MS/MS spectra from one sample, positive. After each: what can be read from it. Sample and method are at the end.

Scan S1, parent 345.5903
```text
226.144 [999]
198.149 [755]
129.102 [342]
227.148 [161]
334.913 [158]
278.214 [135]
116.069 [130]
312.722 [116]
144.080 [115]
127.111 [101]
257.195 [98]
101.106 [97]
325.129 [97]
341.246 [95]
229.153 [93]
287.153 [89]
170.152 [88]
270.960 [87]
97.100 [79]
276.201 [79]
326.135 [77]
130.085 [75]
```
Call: By mass alone: 144.080 C10H10N+, 116.069 C5H10NO2+, 101.106 C5H13N2+, 97.100 C7H13+. No confident formula. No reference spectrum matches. Elutes at 6.3 min.

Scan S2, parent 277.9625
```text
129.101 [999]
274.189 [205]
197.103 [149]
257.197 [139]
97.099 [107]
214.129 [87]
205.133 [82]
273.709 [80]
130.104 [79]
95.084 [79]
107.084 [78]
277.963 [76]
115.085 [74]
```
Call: No confident formula. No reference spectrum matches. Elutes at 6.3 min.

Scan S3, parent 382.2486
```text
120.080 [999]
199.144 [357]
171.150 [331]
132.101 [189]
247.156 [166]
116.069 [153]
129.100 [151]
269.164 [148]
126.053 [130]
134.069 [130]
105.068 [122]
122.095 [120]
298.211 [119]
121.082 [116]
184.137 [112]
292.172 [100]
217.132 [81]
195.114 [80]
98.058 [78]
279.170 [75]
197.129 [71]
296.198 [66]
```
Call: Ion C23H32N3O2+, likely [M+H]+ of C23H31N3O2; structure open. This scan alone may not settle the call. Elutes at 6.4 min.

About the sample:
Source: Xenorhabdus
Instrument: impact
Preparation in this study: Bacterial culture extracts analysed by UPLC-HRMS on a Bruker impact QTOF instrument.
Data set: Xenorhabdus Photorhabdus GoetheUni
